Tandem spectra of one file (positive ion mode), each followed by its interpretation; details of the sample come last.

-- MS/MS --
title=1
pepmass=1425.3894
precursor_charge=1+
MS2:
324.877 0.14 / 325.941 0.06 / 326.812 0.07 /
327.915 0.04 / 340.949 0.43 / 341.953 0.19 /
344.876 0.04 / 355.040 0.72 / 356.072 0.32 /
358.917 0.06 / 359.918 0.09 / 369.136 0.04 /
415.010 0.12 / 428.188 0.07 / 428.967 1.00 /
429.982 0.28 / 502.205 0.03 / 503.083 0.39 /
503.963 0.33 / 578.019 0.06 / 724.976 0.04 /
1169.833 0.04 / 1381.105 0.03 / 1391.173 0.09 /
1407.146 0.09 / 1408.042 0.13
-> Likely siloxane background ion. This scan alone may not settle the call. Confidence 0.93. Elutes at 1604 s.

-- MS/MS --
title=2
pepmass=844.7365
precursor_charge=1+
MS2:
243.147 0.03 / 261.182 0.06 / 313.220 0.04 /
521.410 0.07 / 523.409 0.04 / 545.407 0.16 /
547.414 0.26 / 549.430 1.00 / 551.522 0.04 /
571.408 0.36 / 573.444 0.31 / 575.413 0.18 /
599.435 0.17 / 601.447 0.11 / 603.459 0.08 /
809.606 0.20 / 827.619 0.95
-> Tentative composition C53H98NO6+. Much of the strong signal is not assigned to this ion. Elutes at 1614 s.

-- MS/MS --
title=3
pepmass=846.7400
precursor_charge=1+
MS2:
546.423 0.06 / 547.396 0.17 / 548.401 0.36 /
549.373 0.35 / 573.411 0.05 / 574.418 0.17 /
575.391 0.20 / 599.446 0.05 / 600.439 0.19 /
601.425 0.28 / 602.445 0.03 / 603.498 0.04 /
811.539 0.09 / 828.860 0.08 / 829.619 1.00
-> Tentative composition C53H98NO6+. What was isolated is the M+2 isotope of that ion. Elutes at 1600 s.

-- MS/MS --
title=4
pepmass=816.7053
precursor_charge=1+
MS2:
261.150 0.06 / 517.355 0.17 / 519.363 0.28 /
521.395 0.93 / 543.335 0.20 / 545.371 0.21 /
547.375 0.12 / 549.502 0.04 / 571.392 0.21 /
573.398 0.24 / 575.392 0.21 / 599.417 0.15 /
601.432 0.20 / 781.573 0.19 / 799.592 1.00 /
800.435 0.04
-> Tentative composition C51H94NO6+. Much of the strong signal is not assigned to this ion. Elutes at 1576 s.

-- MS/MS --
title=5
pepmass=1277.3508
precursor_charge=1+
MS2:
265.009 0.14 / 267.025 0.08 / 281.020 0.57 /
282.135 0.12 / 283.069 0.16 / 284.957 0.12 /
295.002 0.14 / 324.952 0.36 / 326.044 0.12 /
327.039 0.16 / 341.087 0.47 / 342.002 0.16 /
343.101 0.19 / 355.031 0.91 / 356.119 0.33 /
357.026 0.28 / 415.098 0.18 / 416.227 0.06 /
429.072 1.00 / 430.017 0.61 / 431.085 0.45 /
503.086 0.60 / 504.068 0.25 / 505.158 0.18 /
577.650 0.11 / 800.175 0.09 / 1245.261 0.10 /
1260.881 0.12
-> Likely siloxane background ion. This scan alone may not settle the call. Confidence 0.93. Elutes at 1571 s.

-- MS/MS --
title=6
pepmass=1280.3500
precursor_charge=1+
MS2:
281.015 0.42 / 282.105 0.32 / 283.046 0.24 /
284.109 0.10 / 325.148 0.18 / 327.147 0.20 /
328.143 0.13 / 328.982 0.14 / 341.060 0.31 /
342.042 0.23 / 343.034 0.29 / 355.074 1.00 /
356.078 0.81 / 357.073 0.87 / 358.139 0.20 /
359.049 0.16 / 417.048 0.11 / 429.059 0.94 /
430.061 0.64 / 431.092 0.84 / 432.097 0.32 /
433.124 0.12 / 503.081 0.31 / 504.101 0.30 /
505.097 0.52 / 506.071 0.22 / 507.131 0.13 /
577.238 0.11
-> Likely siloxane background ion. This scan alone may not settle the call. Confidence 0.93. Elutes at 1562 s.

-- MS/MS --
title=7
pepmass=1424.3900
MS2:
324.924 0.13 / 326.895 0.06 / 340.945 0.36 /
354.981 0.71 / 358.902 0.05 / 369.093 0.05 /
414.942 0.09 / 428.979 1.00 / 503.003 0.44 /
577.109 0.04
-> Likely siloxane background ion. This scan alone may not settle the call. Confidence 0.93. Elutes at 1595 s.

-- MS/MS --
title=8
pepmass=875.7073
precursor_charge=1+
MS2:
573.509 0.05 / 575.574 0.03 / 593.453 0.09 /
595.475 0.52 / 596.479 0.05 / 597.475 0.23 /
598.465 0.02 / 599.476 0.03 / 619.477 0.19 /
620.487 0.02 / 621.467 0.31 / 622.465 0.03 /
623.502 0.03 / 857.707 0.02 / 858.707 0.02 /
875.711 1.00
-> Tentative composition C55H96NaO6+. This scan alone may not settle the call. Elutes at 1606 s.

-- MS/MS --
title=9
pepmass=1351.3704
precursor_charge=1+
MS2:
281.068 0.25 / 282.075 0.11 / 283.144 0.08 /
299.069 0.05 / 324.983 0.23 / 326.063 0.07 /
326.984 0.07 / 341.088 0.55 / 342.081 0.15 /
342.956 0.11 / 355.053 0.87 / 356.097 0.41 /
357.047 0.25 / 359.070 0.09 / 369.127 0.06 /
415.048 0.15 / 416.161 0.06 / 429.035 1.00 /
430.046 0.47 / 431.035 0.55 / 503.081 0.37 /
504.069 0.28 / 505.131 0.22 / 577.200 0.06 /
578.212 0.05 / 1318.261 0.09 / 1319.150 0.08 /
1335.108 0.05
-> Likely siloxane background ion. This scan alone may not settle the call. Confidence 0.93. Elutes at 1579 s.

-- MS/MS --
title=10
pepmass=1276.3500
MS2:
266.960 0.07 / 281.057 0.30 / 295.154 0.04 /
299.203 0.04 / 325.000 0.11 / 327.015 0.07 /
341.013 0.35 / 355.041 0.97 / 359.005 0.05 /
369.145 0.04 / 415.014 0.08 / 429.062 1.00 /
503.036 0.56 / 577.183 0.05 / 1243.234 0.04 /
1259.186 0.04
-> Likely siloxane background ion. This scan alone may not settle the call. Confidence 0.93. Elutes at 1562 s.

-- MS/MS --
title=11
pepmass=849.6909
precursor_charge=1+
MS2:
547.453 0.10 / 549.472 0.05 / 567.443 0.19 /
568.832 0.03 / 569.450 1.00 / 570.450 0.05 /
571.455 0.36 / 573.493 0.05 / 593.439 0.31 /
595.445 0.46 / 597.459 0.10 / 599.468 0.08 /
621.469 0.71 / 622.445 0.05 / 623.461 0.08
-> Tentative composition C53H94NaO6+. This scan alone may not settle the call. Elutes at 1604 s.

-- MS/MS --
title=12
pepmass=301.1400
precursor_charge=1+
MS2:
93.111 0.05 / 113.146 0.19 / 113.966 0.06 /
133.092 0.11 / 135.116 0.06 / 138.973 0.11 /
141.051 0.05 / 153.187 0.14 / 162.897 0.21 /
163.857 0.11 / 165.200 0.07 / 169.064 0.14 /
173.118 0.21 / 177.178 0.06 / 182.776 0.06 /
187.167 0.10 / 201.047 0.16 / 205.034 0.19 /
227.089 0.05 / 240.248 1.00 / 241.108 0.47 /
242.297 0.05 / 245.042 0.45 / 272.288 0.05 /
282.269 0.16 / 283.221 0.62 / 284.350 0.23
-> Tentative composition C16H22NaO4+. This scan alone may not settle the call. Elutes at 1586 s.

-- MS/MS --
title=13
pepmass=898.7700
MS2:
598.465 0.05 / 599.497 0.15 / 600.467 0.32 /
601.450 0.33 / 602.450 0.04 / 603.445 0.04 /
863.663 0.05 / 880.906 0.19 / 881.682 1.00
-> Tentative composition C57H102NO6+. What was isolated is the M+2 isotope of that ion. Elutes at 1606 s.

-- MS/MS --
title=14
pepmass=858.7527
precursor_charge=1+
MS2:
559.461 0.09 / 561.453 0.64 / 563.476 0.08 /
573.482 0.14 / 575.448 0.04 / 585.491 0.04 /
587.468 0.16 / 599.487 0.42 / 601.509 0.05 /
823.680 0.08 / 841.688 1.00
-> Composition C54H100NO6+; not identified further. This scan alone may not settle the call. Elutes at 1616 s.

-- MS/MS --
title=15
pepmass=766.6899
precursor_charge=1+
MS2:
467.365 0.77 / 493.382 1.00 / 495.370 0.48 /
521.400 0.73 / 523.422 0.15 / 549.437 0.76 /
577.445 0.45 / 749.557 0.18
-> Tentative composition C47H92NO6+. This scan alone may not settle the call. Much of the strong signal is not assigned to this ion. Elutes at 1590 s.

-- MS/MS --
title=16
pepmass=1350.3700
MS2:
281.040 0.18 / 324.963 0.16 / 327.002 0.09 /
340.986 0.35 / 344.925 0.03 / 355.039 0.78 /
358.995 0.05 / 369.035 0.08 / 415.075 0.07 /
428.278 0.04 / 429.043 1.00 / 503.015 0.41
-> Likely siloxane background ion. This scan alone may not settle the call. Confidence 0.93. Elutes at 1581 s.

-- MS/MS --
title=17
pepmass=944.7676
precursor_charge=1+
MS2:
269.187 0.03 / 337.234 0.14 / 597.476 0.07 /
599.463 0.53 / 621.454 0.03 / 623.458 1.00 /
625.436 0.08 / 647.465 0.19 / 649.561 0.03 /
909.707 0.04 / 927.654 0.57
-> Tentative composition C61H102NO6+. Elutes at 1585 s.

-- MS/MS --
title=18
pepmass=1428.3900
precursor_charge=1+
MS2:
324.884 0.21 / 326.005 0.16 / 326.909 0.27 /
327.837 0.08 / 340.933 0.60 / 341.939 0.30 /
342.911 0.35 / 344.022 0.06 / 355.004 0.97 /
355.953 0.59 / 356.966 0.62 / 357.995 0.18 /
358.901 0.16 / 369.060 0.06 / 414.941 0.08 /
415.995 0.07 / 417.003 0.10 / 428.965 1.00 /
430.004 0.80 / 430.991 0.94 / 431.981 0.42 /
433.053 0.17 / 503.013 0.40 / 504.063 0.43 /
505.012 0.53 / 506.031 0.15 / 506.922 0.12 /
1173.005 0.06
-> Likely siloxane background ion. This scan alone may not settle the call. Confidence 0.93. Elutes at 1595 s.

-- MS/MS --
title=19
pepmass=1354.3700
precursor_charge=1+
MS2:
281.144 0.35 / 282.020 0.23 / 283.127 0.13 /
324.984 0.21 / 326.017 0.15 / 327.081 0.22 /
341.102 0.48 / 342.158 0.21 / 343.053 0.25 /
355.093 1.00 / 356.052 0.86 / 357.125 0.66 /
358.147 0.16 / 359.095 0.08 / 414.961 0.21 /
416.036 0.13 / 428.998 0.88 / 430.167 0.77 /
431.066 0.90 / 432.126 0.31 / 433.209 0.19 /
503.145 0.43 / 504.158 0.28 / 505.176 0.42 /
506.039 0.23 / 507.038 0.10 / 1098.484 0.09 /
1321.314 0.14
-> Likely siloxane background ion. This scan alone may not settle the call. Confidence 0.93. Elutes at 1581 s.

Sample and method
Instrument: LTQ Velos ETD
Method: LC-MS/MS lipidomics positive mode
Run type: pooled QC
Dataset: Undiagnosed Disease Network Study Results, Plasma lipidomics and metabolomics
